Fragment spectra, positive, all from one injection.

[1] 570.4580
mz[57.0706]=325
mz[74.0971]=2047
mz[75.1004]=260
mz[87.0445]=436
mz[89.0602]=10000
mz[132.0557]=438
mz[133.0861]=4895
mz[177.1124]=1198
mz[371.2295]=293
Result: Ion formula probably C29H64NO9+. Likely class: Organooxygen compounds. Retention time: 10.6 min.
Fragment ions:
  87.0445 C4H7O2+
  89.0602 C4H9O2+
  133.0861 C6H13O3+
  177.1124 C8H17O4+

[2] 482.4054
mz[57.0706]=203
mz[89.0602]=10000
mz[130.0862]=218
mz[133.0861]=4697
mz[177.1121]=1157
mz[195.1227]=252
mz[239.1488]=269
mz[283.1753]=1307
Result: Ion C25H56NO7+, likely [M+NH4]+ of C25H52O7; structure open. Likely class: Organooxygen compounds. Retention time: 10.6 min.
Fragment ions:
  283.1753 C12H27O7+
Possible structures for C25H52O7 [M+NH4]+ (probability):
  CCCCCCCCCCCCCOCCOCCOCCOCCOCCOCCO, p=27%
  CCCCCCCCCCCC(C)OCCOCCOCCOCCOCCOCCO (in silico), p=8%
  other, p=65%

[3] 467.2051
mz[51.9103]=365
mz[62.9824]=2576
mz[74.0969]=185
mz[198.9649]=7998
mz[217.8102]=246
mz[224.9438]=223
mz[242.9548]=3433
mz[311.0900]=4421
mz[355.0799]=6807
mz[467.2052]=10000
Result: Candidate ion formulas, none certain: C20H36O10P+ (62% of fragment height). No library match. Retention time: 10.7 min.

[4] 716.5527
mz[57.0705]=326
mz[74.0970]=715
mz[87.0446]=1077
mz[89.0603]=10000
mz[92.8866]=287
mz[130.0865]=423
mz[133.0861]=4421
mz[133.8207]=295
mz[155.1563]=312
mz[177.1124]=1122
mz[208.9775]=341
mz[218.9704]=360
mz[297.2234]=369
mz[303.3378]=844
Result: Ion C36H78NO12+, likely [M+NH4]+ of C36H74O12; structure open. Likely class: Organooxygen compounds. Retention time: 10.8 min.
Fragment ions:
  87.0446 C4H7O2+
  89.0603 C4H9O2+
  133.0861 C6H13O3+
  177.1124 C8H17O4+
Possible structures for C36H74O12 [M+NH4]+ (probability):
  CCCCCCCCCCCCCCOCCOCCOCCOCCOCCOCCOCCOCCOCCOCCOCCO, p=46%
  other, p=54%

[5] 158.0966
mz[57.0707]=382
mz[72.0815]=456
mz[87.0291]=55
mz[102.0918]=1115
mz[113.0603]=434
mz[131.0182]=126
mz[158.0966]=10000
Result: No formula scored well. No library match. Retention time: 10.8 min.

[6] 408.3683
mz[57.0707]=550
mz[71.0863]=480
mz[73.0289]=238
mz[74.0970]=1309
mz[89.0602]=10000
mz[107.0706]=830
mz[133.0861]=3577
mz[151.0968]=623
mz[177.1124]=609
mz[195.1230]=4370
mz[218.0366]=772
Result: [M+NH4]+ of C22H46O5; a weak lead is 2-[2-[2-(2-tetradecoxyethoxy)ethoxy]ethoxy]ethanol, CCCCCCCCCCCCCCOCCOCCOCCOCCO or something close to it. Likely class: Organooxygen compounds. Retention time: 10.9 min.
Fragment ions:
  57.0707 C4H9+
  71.0863 C5H11+
  107.0706 C4H11O3+
  151.0968 C6H15O4+
  195.1230 C8H19O5+
Possible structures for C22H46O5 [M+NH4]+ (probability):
  2-[2-[2-(2-tetradecoxyethoxy)ethoxy]ethoxy]ethanol, CCCCCCCCCCCCCCOCCOCCOCCOCCO, p=64%
  other, p=36%

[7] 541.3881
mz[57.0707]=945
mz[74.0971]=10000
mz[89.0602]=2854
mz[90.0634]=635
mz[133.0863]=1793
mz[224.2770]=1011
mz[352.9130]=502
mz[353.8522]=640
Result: No formula scored well. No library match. Retention time: 11.0 min.

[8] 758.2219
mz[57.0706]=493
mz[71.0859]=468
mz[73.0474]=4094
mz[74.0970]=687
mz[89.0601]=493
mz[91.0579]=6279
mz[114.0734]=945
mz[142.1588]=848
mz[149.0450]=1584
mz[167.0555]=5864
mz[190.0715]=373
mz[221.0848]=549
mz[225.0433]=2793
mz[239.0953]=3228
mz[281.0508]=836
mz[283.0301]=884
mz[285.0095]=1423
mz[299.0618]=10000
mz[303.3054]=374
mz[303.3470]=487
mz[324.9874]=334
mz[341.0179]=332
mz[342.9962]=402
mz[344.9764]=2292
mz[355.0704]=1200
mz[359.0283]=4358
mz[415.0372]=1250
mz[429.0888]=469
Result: Likely siloxane background ion. Retention time: 11.0 min.

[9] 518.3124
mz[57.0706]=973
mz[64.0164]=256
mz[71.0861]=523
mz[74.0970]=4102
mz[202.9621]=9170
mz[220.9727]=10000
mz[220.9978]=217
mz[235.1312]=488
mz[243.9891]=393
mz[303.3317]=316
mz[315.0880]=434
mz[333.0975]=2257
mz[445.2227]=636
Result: No formula scored well. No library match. Retention time: 11.1 min.

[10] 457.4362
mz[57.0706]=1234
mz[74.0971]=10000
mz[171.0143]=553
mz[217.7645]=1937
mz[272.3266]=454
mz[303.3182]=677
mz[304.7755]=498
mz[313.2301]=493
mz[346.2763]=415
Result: Candidate ion formulas, none certain: C27H57N2O3+ (32% of fragment height). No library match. Retention time: 11.1 min.

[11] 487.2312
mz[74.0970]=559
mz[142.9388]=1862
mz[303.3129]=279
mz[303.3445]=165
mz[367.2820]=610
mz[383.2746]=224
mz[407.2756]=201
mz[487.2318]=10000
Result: Precursor loses SO3 to 407.2756. No formula scored well. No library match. Retention time: 11.2 min.

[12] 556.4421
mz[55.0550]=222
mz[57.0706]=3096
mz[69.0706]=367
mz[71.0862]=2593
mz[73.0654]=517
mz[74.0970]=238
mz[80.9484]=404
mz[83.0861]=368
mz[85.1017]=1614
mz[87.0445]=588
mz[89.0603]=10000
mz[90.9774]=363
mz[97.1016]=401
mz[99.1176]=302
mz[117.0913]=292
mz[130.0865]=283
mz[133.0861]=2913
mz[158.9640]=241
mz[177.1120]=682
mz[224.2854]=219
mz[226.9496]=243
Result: Likely Octaethylene glycol monododecyl ether, CCCCCCCCCCCCOCCOCCOCCOCCOCCOCCOCCOCCO or a close isomer (C28H58O9, [M+NH4]+). Likely class: Organooxygen compounds. Retention time: 11.4 min.
Fragment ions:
  57.0706 C4H9+
  71.0862 C5H11+
  73.0654 C4H9O+
  85.1017 C6H13+
  87.0445 C4H7O2+
  89.0603 C4H9O2+
  97.1016 C7H13+
  133.0861 C6H13O3+
  177.1120 C8H17O4+
Possible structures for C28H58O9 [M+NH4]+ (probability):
  Octaethylene glycol monododecyl ether, CCCCCCCCCCCCOCCOCCOCCOCCOCCOCCOCCOCCO, p=74%
  other, p=26%

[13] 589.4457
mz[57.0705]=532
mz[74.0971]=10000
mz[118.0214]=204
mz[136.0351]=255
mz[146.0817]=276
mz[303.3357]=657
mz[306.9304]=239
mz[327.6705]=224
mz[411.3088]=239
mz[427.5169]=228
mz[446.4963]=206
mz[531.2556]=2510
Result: No formula scored well. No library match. Retention time: 11.4 min.

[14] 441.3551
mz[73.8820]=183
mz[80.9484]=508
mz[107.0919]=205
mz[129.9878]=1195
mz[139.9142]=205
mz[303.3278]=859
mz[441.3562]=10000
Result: Ion formula probably C24H50NaO5+. This ion alone may not settle the call. Retention time: 11.4 min.

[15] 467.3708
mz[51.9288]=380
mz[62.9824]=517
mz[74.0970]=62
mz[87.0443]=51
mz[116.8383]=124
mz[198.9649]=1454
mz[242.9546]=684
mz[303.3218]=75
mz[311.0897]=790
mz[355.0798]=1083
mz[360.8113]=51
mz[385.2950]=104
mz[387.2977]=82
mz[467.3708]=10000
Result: Ion formula C26H52NaO5+; adduct and structure open. This ion alone may not settle the call. Retention time: 11.4 min.

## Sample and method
MS platform: Q Exactive HF
Sample metadata: method: LC-MS/MS positive mode, Q Exactive HF; run type: blank
Data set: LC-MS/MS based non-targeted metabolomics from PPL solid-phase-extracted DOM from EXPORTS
